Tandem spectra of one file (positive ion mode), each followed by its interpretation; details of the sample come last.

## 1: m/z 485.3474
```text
89.0606 <100>,
71.0866 <53> = C5H11+,
133.0865 <43>,
121.0653 <43> = C8H9O+,
85.1021 <27> = C6H13+,
213.1281 <24> = C15H17O+,
165.0914 <23> = C10H13O2+,
247.2050 <19>,
100.1129 <18>,
291.2334 <16> = C19H31O2+,
241.1227 <15> = C16H17O2+,
57.0710 <15> = C4H9+,
320.1678 <13>,
87.0449 <12> = C4H7O2+,
147.0807 <11> = C10H11O+,
338.1759 <10>,
69.0708 <9> = C5H9+,
366.1700 <8>,
185.1331 <8> = C14H17+,
318.1490 <7>,
425.3031 <7>,
73.0294 <7> = C3H5O2+,
273.1489 <7>,
397.2712 <6>,
177.1129 <6>,
239.1058 <6>,
245.1537 <5> = C16H21O2+,
81.0711 <4>
```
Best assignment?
[M+H]+ of C27H48O7; a weak lead is CCCCCCCCCc1ccc(OCCOCCOCCOCCOCCOCCO)cc1 or something close to it. Class: Phenol ethers. It comes off at 15.5 min.
Candidates for C27H48O7 [M+H]+, with the chance of each: CCCCCCCCCc1ccc(OCCOCCOCCOCCOCCOCCO)cc1: 32%; CCCCCCC(C)(C)c1ccc(OCCOCCOCCOCCOCCOCCO)cc1: 12%; CCC(C)CCC(CC)c1ccc(OCCOCCOCCOCCOCCOCCO)cc1: 4%; none of these: 52%

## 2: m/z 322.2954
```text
89.0606 <100>,
151.0968 <43> = C6H15O4+,
71.0866 <23> = C5H11+,
85.1021 <21> = C6H13+,
133.0864 <21>,
57.0711 <20> = C4H9+,
107.0710 <7> = C4H11O3+,
87.0449 <6> = C4H7O2+,
143.0708 <5>,
115.0759 <4> = C6H11O2+,
90.0640 <4>,
99.1175 <4>,
152.1001 <3>,
73.0659 <3>,
69.0709 <3>,
97.1020 <3>,
83.0863 <3>,
95.0864 <2>,
105.0708 <2>,
305.2686 <2>,
86.0973 <2>,
109.1019 <1>,
72.0898 <1>
```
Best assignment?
Likely 2-[2-(2-undecoxyethoxy)ethoxy]ethanol, CCCCCCCCCCCOCCOCCOCCO or a close isomer (C17H36O4, [M+NH4]+). Class: Organooxygen compounds. It comes off at 15.5 min.
Candidates for C17H36O4 [M+NH4]+, with the chance of each: 2-[2-(2-undecoxyethoxy)ethoxy]ethanol, CCCCCCCCCCCOCCOCCOCCO: 71%; none of these: 29%

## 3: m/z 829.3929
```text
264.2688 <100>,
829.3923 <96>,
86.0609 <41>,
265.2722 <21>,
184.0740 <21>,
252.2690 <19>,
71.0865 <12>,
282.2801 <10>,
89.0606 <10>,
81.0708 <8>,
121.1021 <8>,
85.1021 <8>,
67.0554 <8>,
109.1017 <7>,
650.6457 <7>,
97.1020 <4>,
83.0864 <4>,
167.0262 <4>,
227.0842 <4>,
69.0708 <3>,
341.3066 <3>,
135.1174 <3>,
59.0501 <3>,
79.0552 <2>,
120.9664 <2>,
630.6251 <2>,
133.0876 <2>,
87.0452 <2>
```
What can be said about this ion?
Fragments with one fitting formula: 121.1021 C9H13+, 109.1017 C8H13+, 89.0606 C4H9O2+, 86.0609 C4H8NO+, 85.1021 C6H13+, 81.0708 C6H9+. Formula: undetermined. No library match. It comes off at 15.5 min.

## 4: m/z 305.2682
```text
89.0606 <100>,
71.0866 <30> = C5H11+,
57.0711 <27> = C4H9+,
85.1020 <21> = C6H13+,
151.0965 <13> = C6H15O4+,
133.0864 <13>,
101.0602 <5> = C5H9O2+,
113.0601 <5> = C6H9O2+,
107.0708 <4>,
105.0704 <3>,
73.0658 <3>,
90.0640 <3>,
90.9775 <3>,
99.1174 <2>,
59.0502 <2>,
129.0548 <1>,
69.0707 <1>,
97.1021 <1>,
95.0863 <1>
```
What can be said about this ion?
Likely 2-[2-(2-undecoxyethoxy)ethoxy]ethanol, CCCCCCCCCCCOCCOCCOCCO or a close isomer (C17H36O4, [M+H]+). Class: Organooxygen compounds. It comes off at 15.5 min.
Candidates for C17H36O4 [M+H]+, with the chance of each: 2-[2-(2-undecoxyethoxy)ethoxy]ethanol, CCCCCCCCCCCOCCOCCOCCO: 70%; 2-[2-[2-(2-methyldecoxy)ethoxy]ethoxy]ethanol, CCCCCCCCC(C)COCCOCCOCCO: 4%; none of these: 26%

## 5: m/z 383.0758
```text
351.0500 <100> = C19H11O7+ (loss of CH4O),
383.0762 <94> = C20H15O8+ precursor,
352.0534 <26>,
87.0449 <12> = C4H7O2+,
336.8960 <10>,
308.9004 <7>,
100.1128 <4>,
355.0818 <4>,
89.0605 <3>,
81.0708 <3>,
105.0704 <3>,
129.0917 <3>,
276.8737 <3>,
109.1016 <3>,
353.0559 <3>,
283.1902 <3>,
95.0863 <3>,
123.1170 <2>,
59.0502 <2>,
326.9105 <2>,
337.8953 <2>,
101.0606 <2>,
115.0759 <2>,
309.9019 <1>,
119.0856 <1>,
121.1015 <1>,
69.0709 <1>,
258.8645 <1>
```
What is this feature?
Best ion formula, uncertain: C20H15O8+. It comes off at 15.5 min.

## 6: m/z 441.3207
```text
89.0606 <100>,
121.0653 <68> = C8H9O+,
71.0866 <60> = C5H11+,
133.0865 <47>,
87.0449 <42> = C4H7O2+,
165.0912 <38> = C10H13O2+,
85.1021 <35> = C6H13+,
57.0711 <23> = C4H9+,
353.2478 <17> = C24H33O2+ (loss of CH12O4),
247.2057 <17> = C17H27O+,
59.0504 <13>,
119.0861 <13> = C9H11+,
115.0758 <12> = C6H11O2+,
147.0808 <11> = C10H11O+,
291.2321 <11> = C19H31O2+,
100.1127 <10>,
335.2365 <10>,
107.0496 <8> = C7H7O+,
109.1017 <8> = C8H13+,
93.0708 <7> = C7H9+,
95.0861 <7> = C7H11+,
209.1186 <7> = C12H17O3+,
101.0605 <4> = C5H9O2+,
163.1116 <4> = C11H15O+,
72.0815 <4>,
117.0913 <4>,
88.0764 <4>,
340.3198 <4>
```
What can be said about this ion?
[M+H]+ of C25H44O6; a weak lead is CCCCCCCCCc1ccc(OCCOCCOCCOCCOCCO)cc1 or something close to it. It comes off at 15.5 min.
Candidates for C25H44O6 [M+H]+, with the chance of each: CCCCCCCCCc1ccc(OCCOCCOCCOCCOCCO)cc1: 41%; none of these: 59%

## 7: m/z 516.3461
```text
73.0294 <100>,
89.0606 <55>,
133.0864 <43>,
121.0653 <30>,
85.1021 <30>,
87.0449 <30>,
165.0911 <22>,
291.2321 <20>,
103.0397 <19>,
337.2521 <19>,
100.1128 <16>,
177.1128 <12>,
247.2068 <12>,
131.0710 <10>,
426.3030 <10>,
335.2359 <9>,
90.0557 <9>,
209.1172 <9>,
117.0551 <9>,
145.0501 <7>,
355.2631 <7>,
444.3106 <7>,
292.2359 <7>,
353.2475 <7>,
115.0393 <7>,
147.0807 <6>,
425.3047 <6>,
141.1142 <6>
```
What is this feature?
Fragments with one fitting formula: 145.0501 C6H9O4+, 141.1142 C6H13N4+, 133.0864 C6H13O3+, 131.0710 C6H11O3+, 121.0653 C8H9O+, 117.0551 C5H9O3+, 115.0393 C5H7O3+, 103.0397 C4H7O3+, 100.1128 C6H14N+, 90.0557 C3H8NO2+, 89.0606 C4H9O2+, 87.0449 C4H7O2+, 85.1021 C6H13+. Possible markers: 133.0864 (polyethylene glycol unit), 89.0606 (polyethylene glycol unit). Formula: undetermined. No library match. It comes off at 15.5 min.

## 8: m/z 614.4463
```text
87.0449 <100> = C4H7O2+,
89.0606 <21> = C4H9O2+,
71.0866 <13> = C5H11+,
85.1021 <10> = C6H13+,
57.0710 <8> = C4H9+,
59.0502 <6> = C3H7O+,
133.0865 <5> = C6H13O3+,
73.0659 <5> = C4H9O+,
88.0483 <4>,
542.3432 <4>,
117.0912 <3>,
213.1282 <3>,
85.0769 <3>,
335.2215 <3>,
130.1597 <3>,
100.1131 <3>,
131.0708 <2>,
83.0864 <2>,
239.0537 <2>,
177.1129 <2>,
69.0709 <2>,
99.1178 <2>,
81.0708 <2>,
171.0635 <2>
```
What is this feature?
[M+NH4]+ of C30H60O11; a weak lead is CCCCCCCCCCOCCOCCOCCOCCOCCOCCOCCOCCOCCOC(C)=O or something close to it. It comes off at 15.5 min.
Candidates for C30H60O11 [M+NH4]+, with the chance of each: CCCCCCCCCCOCCOCCOCCOCCOCCOCCOCCOCCOCCOC(C)=O: 52%; CCCCCCCCCCOCCOCCOCCOCCOCCOCCOCCOCCOCCC(=O)OC: 4%; none of these: 44%

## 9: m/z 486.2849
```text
89.0606 <100>,
213.1276 <90> = C15H17O+,
241.1225 <65> = C16H17O2+,
71.0866 <52> = C5H11+,
320.1653 <52>,
133.0864 <51>,
338.1758 <46> = C21H24NO3+,
121.0653 <42> = C8H9O+,
318.1491 <32>,
336.1599 <31>,
348.1603 <31>,
85.1021 <31> = C6H13+,
366.1703 <30>,
87.0449 <26> = C4H7O2+,
165.0908 <25> = C10H13O2+,
185.1326 <25> = C14H17+,
73.0293 <25> = C3H5O2+,
290.1548 <22>,
247.2058 <20> = C17H27O+,
245.1534 <20>,
273.1490 <20> = C17H21O3+,
170.0448 <19> = C7H8NO4+,
277.1587 <19> = C20H21O+,
339.1550 <18>,
305.1541 <16>,
57.0710 <16> = C4H9+,
169.0226 <15>,
337.1635 <15>
```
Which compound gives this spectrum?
Best ion formula, uncertain: C28H40NO6+. It comes off at 15.5 min.

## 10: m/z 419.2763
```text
419.2768 <100> = C23H40NaO5+ precursor,
149.0236 <29> = C8H5O3+,
71.0866 <27> = C5H11+,
85.1020 <14> = C6H13+,
376.2597 <13>,
57.0710 <11> = C4H9+,
150.0269 <3>,
101.0604 <2> = C5H9O2+,
105.0706 <2> = C8H9+,
100.1130 <2>,
171.1381 <2> = C10H19O2+,
377.2629 <2>,
72.0898 <1>,
73.0657 <1> = C4H9O+,
89.0605 <1>,
293.1360 <1> = C14H22NaO5+,
167.0341 <1>,
86.1052 <1>,
300.1391 <1>,
69.0710 <1>,
148.0969 <1>,
109.1019 <1>
```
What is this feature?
Likely formula C23H40O5 ([M+Na]+, ion C23H40NaO5+). This ion alone may not settle the call. It comes off at 15.5 min.

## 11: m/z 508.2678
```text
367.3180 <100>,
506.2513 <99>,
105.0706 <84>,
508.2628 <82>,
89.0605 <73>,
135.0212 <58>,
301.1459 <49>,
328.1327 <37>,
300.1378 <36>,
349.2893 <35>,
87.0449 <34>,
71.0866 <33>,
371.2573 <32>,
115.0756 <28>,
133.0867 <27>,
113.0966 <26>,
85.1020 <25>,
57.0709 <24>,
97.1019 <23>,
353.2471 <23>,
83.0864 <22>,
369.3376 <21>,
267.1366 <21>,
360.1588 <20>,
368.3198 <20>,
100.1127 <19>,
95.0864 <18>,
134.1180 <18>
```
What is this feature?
Fragments with one fitting formula: 134.1180 C6H16NO2+, 133.0867 C6H13O3+, 115.0756 C6H11O2+, 113.0966 C7H13O+, 105.0706 C8H9+, 100.1127 C6H14N+, 97.1019 C7H13+, 95.0864 C7H11+, 89.0605 C4H9O2+, 87.0449 C4H7O2+, 85.1020 C6H13+, 83.0864 C6H11+. Possible markers: 133.0867 (polyethylene glycol unit), 89.0605 (polyethylene glycol unit). Formula: undetermined. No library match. It comes off at 15.5 min.

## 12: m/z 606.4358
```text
335.2372 <100>,
146.1179 <51> = C7H16NO2+,
317.2269 <31> = C24H29+,
336.2411 <29>,
89.0606 <26>,
100.1128 <25> = C6H14N+,
353.2482 <25>,
227.1433 <20> = C16H19O+,
76.0403 <18> = C2H6NO2+,
87.0448 <17> = C4H7O2+,
133.0864 <14>,
73.0294 <13> = C3H5O2+,
498.3557 <13> = C28H50O7+•,
209.1332 <12> = C16H17+,
59.0504 <11>,
480.3479 <11> = C28H48O6+•,
71.0866 <10> = C5H11+,
318.2290 <9>,
73.0658 <9> = C4H9O+,
83.0862 <9> = C6H11+,
95.0863 <7> = C7H11+,
253.1581 <7>,
81.0707 <7> = C6H9+,
229.1589 <7> = C16H21O+,
69.0708 <7> = C5H9+,
57.0709 <6> = C4H9+,
114.0553 <6> = C5H8NO2+,
105.0703 <6> = C8H9+
```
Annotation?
Likely formula C35H59NO7 ([M+H]+, ion C35H60NO7+). It comes off at 15.5 min.

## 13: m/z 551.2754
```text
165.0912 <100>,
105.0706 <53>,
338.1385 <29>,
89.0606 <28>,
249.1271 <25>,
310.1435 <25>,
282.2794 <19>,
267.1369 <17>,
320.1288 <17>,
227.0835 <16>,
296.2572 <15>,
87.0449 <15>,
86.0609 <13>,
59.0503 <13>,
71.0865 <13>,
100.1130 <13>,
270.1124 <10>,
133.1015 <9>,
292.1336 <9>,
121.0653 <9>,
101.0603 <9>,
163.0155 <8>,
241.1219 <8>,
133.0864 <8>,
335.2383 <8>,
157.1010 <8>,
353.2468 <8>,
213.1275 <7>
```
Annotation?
Fragments with one fitting formula: 133.1015 C10H13+, 133.0864 C6H13O3+, 121.0653 C8H9O+, 105.0706 C8H9+, 101.0603 C5H9O2+, 100.1130 C6H14N+, 89.0606 C4H9O2+, 87.0449 C4H7O2+, 86.0609 C4H8NO+, 71.0865 C5H11+. Possible markers: 89.0606 (polyethylene glycol unit). Formula: undetermined. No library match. It comes off at 15.5 min.

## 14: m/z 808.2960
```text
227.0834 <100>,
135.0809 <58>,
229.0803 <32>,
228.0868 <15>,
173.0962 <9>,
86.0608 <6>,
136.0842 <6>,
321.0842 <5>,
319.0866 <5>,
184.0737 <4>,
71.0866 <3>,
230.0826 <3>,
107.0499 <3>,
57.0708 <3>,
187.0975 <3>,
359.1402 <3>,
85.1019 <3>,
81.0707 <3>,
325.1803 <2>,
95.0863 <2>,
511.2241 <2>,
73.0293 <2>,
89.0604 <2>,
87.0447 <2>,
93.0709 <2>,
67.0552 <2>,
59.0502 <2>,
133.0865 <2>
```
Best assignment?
Fragments with one fitting formula: 135.0809 C9H11O+, 86.0608 C4H8NO+. Formula: undetermined. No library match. It comes off at 15.5 min.

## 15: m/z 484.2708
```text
89.0606 <100>,
336.1599 <96>,
71.0866 <88> = C5H11+,
318.1487 <66>,
87.0449 <58> = C4H7O2+,
133.0865 <49>,
100.1129 <45> = C6H14N+,
239.1072 <40> = C16H15O2+,
308.1641 <36> = C17H24O5+•,
121.0655 <35> = C8H9O+,
211.1118 <34> = C15H15O+,
364.1548 <33>,
57.0710 <30> = C4H9+,
105.0706 <30> = C8H9+,
293.1541 <24>,
87.0927 <24>,
170.0450 <23> = C7H8NO4+,
183.0813 <23> = C13H11O+,
213.1277 <22> = C15H17O+,
85.1022 <21> = C6H13+,
337.1639 <20>,
165.0915 <20> = C10H13O2+,
161.0963 <19> = C11H13O+,
346.1440 <18>,
59.0502 <17> = C3H7O+,
90.0922 <17> = C4H12NO+,
355.2250 <16>,
139.0427 <16> = C4H11O3S+
```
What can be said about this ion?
Best ion formula, uncertain: C25H42NO6S+. This spectrum alone may not be enough to confirm it. It comes off at 15.6 min.

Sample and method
Sample origin: Fusarium fujikuroi
Instrument: Q Exactive
This injection: material: culture extract; treatment: conditioned medium of R. solanacearum ΔrmyA mutant (no ralsolamycin); medium: low-nitrogen ICI medium (6 mM NH4NO3)
Data set: Fusarium
Tags: Co-Culture 10% ICI 100% ICI
MassIVE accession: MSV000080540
